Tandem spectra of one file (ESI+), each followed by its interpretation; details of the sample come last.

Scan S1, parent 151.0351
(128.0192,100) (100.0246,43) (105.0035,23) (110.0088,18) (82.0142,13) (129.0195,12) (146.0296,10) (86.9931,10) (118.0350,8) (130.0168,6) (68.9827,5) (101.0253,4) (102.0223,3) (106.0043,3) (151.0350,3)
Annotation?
Likely magnesium adduct ion: MgC5H7N2O2+. Observed at 0.1 min.

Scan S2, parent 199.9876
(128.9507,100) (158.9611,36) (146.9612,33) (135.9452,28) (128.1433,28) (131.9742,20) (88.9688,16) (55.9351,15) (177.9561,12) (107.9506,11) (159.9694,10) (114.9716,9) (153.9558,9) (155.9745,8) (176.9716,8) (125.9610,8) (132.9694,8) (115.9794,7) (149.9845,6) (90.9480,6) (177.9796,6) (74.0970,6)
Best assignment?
Likely inorganic or metal-containing ion. Observed at 0.1 min.

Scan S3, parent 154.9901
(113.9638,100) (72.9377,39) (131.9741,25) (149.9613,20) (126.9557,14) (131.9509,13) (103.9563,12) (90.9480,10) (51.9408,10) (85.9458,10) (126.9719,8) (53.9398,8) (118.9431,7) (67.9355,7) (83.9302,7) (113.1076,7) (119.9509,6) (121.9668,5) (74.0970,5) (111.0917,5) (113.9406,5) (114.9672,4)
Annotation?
Likely inorganic or metal-containing ion. Observed at 0.1 min.

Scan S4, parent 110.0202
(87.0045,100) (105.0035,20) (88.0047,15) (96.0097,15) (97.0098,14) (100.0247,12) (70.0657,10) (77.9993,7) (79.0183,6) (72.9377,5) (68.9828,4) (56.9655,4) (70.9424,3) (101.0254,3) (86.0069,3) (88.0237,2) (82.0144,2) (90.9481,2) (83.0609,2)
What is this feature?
Likely magnesium adduct ion: MgC2H4N3O+. Observed at 0.1 min.

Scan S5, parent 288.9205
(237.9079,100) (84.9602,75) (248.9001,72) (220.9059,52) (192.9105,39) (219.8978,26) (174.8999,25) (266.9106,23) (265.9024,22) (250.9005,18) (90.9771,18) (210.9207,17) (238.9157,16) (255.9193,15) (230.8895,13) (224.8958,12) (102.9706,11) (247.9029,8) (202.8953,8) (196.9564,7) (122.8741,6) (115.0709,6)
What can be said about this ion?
Likely inorganic or metal-containing ion. Observed at 0.2 min.

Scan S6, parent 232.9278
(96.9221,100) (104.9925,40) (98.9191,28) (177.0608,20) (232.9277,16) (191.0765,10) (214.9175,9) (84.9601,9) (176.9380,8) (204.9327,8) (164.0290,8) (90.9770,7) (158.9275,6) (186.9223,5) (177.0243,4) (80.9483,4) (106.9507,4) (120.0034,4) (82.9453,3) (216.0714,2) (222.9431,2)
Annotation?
Likely inorganic or metal-containing ion. This scan alone may not settle the call. Observed at 0.2 min.

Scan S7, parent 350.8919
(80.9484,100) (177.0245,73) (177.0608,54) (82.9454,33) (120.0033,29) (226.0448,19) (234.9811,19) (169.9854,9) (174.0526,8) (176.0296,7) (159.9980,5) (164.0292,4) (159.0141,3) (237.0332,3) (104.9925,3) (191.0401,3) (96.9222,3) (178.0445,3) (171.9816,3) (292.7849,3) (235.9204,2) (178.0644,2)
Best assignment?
Likely inorganic or metal-containing ion. This scan alone may not settle the call. Observed at 0.2 min.

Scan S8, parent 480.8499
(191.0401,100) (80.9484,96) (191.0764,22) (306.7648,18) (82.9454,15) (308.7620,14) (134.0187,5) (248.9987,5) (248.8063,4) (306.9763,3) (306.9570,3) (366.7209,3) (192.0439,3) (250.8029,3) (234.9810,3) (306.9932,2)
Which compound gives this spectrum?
Likely inorganic or metal-containing ion. Observed at 0.2 min.

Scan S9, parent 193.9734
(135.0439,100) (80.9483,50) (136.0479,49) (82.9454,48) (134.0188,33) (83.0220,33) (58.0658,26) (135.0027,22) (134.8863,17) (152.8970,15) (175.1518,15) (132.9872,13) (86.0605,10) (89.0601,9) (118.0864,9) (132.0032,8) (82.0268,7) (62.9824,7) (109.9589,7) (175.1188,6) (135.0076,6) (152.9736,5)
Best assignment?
Likely inorganic or metal-containing ion. This scan alone may not settle the call. Observed at 0.2 min.

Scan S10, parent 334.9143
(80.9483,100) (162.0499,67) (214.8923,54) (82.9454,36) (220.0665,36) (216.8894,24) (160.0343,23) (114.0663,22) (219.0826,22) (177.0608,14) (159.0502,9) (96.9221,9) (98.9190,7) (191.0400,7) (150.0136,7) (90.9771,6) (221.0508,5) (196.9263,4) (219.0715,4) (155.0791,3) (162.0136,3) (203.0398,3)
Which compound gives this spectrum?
Likely inorganic or metal-containing ion. This scan alone may not settle the call. Observed at 0.2 min.

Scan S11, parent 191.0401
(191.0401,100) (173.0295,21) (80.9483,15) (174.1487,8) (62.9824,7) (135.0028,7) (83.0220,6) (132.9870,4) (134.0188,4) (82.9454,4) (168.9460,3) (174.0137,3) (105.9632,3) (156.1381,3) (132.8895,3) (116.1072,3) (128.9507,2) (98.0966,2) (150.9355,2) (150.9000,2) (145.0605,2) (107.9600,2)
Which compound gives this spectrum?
Neutral losses: NH3 to 174.0137, H2O to 173.0295. Observed at 0.3 min.

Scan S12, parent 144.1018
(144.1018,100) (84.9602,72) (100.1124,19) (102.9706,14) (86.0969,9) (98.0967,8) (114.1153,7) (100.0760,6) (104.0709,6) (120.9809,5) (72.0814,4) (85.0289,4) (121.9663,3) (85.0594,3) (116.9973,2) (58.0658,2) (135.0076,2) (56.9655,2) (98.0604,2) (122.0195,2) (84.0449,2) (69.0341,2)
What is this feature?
The ion is C7H14NO2+. Observed at 0.3 min.

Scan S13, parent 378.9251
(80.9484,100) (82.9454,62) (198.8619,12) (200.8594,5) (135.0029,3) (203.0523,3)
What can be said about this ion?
Likely inorganic or metal-containing ion. Observed at 0.3 min.

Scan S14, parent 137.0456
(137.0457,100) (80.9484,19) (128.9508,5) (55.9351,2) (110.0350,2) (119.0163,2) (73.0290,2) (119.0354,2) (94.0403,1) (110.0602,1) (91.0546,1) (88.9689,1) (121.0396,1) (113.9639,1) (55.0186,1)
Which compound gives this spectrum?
The ion is C5H5N4O+. Observed at 0.3 min.

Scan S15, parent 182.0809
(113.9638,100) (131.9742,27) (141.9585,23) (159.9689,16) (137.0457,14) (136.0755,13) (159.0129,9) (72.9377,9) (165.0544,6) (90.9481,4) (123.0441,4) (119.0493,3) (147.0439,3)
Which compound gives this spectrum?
The ion is C9H12NO3+. Much of the strong signal is not assigned to this ion. Observed at 0.3 min.

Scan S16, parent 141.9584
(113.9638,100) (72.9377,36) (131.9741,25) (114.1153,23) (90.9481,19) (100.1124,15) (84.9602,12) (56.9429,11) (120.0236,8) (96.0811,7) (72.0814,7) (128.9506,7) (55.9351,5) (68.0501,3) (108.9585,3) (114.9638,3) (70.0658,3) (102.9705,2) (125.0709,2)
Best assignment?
Likely inorganic or metal-containing ion. Observed at 0.3 min.

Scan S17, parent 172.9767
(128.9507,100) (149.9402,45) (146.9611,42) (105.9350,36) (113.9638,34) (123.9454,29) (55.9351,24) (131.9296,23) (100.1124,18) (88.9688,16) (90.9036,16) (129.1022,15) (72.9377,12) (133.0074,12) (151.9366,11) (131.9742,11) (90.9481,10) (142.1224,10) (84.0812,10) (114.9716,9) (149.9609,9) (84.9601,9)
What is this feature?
Likely inorganic or metal-containing ion. Observed at 0.3 min.

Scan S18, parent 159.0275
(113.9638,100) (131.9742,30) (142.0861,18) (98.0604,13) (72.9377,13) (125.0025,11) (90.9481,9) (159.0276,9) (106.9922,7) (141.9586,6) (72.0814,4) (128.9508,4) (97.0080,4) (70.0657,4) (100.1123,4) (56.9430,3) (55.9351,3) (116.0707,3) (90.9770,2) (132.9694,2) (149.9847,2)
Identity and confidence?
Likely inorganic or metal-containing ion. This scan alone may not settle the call. Observed at 0.3 min.

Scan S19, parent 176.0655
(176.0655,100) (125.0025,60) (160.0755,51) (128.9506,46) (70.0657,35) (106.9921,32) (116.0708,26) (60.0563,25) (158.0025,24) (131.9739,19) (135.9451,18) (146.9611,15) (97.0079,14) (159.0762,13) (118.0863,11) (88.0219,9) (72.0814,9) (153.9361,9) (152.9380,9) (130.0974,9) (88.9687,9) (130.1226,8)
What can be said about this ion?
Unknown. Observed at 0.4 min.

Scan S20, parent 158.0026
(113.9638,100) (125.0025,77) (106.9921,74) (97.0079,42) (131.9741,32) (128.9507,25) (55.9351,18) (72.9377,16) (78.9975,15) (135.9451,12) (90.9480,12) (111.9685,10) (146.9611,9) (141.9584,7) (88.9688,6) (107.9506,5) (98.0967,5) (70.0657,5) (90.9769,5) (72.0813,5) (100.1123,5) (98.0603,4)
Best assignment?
Likely inorganic or metal-containing ion. This scan alone may not settle the call. Observed at 0.4 min.

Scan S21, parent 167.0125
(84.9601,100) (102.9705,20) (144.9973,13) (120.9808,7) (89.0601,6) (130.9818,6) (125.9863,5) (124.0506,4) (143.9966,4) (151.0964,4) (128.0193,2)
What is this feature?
Likely inorganic or metal-containing ion. Observed at 0.4 min.

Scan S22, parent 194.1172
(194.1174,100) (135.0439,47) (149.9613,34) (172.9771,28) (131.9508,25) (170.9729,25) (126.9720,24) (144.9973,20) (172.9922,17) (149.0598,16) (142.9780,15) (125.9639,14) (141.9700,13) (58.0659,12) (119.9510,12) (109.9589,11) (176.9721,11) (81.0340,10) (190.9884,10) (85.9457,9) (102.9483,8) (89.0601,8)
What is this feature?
The ion is C11H16NO2+. This scan alone may not settle the call. Much of the strong signal is not assigned to this ion. Observed at 0.4 min.

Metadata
Source: Homo sapiens
Instrument: Q Exactive
Run details: material: blood plasma
Dataset: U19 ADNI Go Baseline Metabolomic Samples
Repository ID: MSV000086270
